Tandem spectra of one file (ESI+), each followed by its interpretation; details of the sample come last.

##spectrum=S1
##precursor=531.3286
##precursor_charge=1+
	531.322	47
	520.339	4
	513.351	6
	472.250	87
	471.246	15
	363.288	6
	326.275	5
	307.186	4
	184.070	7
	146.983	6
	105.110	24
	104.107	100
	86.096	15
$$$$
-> Low-mass fragments fit 104.107 C5H14NO+, 86.096 C5H12N+. Commonly read as 104.107 (choline), 86.096 (leucine or isoleucine immonium), though other structures fit.

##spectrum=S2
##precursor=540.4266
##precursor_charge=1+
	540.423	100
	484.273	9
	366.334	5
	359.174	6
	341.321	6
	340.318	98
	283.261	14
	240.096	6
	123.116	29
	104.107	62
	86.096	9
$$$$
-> Ion C31H58NO6+, likely [M+H]+ of C31H57NO6; structure open. Likely class: Fatty Acyls. A better scan would help confirm this. Estimated probability 0.76.
Candidates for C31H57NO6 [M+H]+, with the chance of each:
- CCCCCCCCCCCCCCCC(=O)OCCN1C(C)(C)CC(OC(=O)CCC(=O)O)CC1(C)C (in silico) 0.18
- something else 0.82

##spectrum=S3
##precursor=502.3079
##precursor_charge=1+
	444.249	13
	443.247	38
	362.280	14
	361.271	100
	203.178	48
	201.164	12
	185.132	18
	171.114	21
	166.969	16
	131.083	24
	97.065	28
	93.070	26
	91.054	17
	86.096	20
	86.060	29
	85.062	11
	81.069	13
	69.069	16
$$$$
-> Low-mass fragments fit 93.070 C7H9+, 91.054 C7H7+, 86.096 C5H12N+, 86.060 C4H8NO+, 69.069 C5H9+. Commonly read as 91.054 (benzyl or tropylium), 86.096 (leucine or isoleucine immonium), though other structures fit.

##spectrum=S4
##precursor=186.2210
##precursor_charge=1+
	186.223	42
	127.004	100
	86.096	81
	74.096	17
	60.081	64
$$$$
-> The ion is C12H28N+. Likely class: Organonitrogen compounds. Estimated probability 1.00.

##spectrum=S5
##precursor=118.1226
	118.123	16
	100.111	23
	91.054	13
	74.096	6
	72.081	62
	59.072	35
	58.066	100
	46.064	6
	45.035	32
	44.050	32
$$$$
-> Mass differences fit H2O to 100.111, C2H6O to 72.081. [M+H]+ of C6H15NO, probably N,N-Diethylethanolamine, CCN(CC)CCO. Likely class: Organonitrogen compounds. Estimated probability 0.80.
Candidates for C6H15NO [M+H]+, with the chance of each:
- N,N-Diethylethanolamine, CCN(CC)CCO 0.80
- something else 0.20

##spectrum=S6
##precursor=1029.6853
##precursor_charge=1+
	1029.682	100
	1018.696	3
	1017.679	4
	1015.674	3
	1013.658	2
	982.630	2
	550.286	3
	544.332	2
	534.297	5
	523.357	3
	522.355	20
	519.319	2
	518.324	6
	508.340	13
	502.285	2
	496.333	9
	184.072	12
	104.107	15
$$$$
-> Low-mass fragments fit 104.107 C5H14NO+. Commonly read as 104.107 (choline), though other structures fit.

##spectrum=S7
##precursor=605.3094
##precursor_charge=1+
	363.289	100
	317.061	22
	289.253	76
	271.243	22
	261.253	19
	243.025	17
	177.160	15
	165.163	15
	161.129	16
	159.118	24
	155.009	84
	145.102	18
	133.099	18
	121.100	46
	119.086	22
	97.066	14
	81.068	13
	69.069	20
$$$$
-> Tentatively the lipid LPI 20:3 (C29H51O12P, [M+H-H2O]+). Estimated probability 0.57.

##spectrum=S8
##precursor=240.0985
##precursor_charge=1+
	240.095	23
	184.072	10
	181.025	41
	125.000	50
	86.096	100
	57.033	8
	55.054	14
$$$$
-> Mass differences fit C3H9N to 181.025. Tentatively C[N+](C)(C)CCOP(=O)(O)OCCC=O or a related isomer (C8H19NO5P, [M]+). Likely class: Organic phosphoric acids and derivatives. Estimated probability 0.50.
Candidates, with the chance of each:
- Glycero-3-phosphocholine, C[N+](C)(C)CCOP(=O)([O-])OCC(O)CO as [M+H-H2O]+ 0.30
- C[N+](C)(C)CCOP(=O)(O)OCCC=O as [M]+ 0.21
- C[N+](C)(C)CCOP(=O)([O-])OCC1CO1 as [M+H]+ 0.06
- 2-oxopropyl 2-(trimethylazaniumyl)ethyl phosphate, CC(=O)COP(=O)([O-])OCC[N+](C)(C)C as [M]+ 0.06
- something else 0.37

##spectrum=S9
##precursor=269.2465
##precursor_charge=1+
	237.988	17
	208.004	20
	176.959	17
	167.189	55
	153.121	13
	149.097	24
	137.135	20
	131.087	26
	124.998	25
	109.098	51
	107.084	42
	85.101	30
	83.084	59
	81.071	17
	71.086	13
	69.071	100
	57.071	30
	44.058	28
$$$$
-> The ion is C17H33O2+. A better scan would help confirm this. Some main peaks are unassigned, so the spectrum may be mixed.

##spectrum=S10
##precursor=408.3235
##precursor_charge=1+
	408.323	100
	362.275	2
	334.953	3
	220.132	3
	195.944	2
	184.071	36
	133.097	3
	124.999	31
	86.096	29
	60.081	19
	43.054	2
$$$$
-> The ion is C21H47NO4P+. Likely class: Organonitrogen compounds. Estimated probability 0.96.

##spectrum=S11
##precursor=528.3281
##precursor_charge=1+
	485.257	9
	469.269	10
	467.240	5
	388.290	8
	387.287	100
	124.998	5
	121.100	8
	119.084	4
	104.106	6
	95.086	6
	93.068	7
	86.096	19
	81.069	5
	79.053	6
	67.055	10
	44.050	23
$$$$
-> Low-mass fragments fit 104.106 C5H14NO+, 95.086 C7H11+, 86.096 C5H12N+, 67.055 C5H7+, 44.050 C2H6N+. Commonly read as 86.096 (leucine or isoleucine immonium), though other structures fit.

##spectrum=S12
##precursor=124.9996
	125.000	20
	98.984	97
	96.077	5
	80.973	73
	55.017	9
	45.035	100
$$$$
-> Ion C2H6O4P+, likely [M+H]+ of C2H5O4P; structure open. Estimated probability 0.74.
Candidates, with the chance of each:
- O=P1(O)OCCO1 as [M+H]+ 0.39
- 2-Hydroxyethyl phosphate, O=P(O)(O)OCCO as [M+H-H2O]+ 0.08
- something else 0.53

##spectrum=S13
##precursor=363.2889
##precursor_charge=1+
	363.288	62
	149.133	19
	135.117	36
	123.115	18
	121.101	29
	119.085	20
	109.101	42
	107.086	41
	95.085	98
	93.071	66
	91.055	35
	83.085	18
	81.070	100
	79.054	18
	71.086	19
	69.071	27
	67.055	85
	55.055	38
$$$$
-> Ion C23H39O3+, likely [M+H-H2O]+ of C23H40O4; structure open. Estimated probability 0.73.

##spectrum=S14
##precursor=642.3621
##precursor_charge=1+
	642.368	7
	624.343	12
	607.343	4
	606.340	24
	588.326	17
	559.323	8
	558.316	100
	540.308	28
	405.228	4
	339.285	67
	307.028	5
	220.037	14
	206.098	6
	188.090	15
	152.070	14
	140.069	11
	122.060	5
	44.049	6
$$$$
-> Mass differences fit 2 H2O to 606.340. Low-mass fragments fit 44.049 C2H6N+.

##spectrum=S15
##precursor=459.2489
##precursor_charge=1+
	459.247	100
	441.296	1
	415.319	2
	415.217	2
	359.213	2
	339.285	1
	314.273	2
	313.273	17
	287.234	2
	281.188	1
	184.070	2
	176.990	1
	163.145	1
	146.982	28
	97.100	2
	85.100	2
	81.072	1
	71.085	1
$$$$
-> Ion formula probably C21H41NaO7P+. Estimated probability 0.66.

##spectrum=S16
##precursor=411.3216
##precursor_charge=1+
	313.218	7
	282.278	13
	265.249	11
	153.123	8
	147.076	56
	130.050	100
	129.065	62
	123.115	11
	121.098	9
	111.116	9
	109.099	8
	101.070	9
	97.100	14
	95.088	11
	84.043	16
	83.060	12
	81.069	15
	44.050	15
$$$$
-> Mass differences fit C5H7NO3 to 282.278. Tentatively the lipid FA 18:1 amide of glutamine (C23H42N2O4, [M+H]+). Estimated probability 0.52.

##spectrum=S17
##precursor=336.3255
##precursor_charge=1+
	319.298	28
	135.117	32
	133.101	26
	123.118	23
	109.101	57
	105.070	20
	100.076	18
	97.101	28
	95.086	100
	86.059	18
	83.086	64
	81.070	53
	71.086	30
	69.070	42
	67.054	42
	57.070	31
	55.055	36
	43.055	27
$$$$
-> Mass differences fit NH3 to 319.298. Tentatively the lipid FA 22:2 amide (C22H41NO, [M+H]+). Estimated probability 0.60.

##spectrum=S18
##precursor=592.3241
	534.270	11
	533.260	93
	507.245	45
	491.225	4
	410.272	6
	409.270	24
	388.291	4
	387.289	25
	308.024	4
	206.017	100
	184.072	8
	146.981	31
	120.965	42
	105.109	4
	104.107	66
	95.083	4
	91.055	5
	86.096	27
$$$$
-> Low-mass fragments fit 104.107 C5H14NO+, 86.096 C5H12N+. Commonly read as 104.107 (choline), though other structures fit.

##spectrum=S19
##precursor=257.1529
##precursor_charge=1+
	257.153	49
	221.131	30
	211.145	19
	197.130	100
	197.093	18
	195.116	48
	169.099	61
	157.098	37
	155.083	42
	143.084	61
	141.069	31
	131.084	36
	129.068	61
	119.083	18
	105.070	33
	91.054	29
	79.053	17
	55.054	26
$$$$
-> Mass differences fit 2 H2O to 221.131. Low-mass fragments fit 105.070 C8H9+, 91.054 C7H7+, 55.054 C4H7+. Commonly read as 91.054 (benzyl or tropylium), though other structures fit.

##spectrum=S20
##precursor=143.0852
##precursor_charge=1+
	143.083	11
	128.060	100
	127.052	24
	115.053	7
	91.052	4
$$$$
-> Ion formula probably C11H11+. This spectrum alone may not be enough to confirm it. Some main peaks are unassigned, so the spectrum may be mixed.

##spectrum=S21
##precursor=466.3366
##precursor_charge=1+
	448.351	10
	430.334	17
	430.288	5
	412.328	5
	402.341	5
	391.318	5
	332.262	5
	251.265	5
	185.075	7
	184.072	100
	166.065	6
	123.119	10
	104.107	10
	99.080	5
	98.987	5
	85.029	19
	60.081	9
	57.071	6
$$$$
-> Low-mass fragments fit 104.107 C5H14NO+, 85.029 C4H5O2+, 60.081 C3H10N+. Commonly read as 85.029 (the acylcarnitine marker), though other structures fit.

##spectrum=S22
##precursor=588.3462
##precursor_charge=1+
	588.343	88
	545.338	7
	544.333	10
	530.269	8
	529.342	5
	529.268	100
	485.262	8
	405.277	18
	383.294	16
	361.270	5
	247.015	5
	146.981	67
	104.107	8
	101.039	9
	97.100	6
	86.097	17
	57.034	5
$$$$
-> Low-mass fragments fit 104.107 C5H14NO+, 101.039 C8H5+, 97.100 C7H13+, 86.097 C5H12N+.

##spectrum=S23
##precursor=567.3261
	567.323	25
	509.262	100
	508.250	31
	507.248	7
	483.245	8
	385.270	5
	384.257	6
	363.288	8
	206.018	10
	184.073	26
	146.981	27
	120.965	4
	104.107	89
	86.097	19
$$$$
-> Mass differences fit C3H9N to 508.250. Low-mass fragments fit 104.107 C5H14NO+, 86.097 C5H12N+. Commonly read as 104.107 (choline), though other structures fit.

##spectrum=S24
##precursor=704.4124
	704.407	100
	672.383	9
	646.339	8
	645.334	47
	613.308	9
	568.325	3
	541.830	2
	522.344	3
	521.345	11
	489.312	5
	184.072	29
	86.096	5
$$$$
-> Mass differences fit CH4O to 672.383. Low-mass fragments fit 86.096 C5H12N+.

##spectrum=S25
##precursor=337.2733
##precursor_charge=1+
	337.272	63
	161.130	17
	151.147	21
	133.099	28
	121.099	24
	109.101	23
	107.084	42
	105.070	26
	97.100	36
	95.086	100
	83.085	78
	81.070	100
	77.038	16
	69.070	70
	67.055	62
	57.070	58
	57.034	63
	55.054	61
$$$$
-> Fragment formulas: 95.086 C7H11+, 83.085 C6H11+, 81.070 C6H9+, 69.070 C5H9+, 67.055 C5H7+, 57.034 C3H5O+. Tentatively the lipid MG 18:2 (C21H38O4, [M+H-H2O]+). Estimated probability 0.68.

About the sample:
Organism or sample type: Homo sapiens
MS platform: 6545 Q-TOF LC/MS
Study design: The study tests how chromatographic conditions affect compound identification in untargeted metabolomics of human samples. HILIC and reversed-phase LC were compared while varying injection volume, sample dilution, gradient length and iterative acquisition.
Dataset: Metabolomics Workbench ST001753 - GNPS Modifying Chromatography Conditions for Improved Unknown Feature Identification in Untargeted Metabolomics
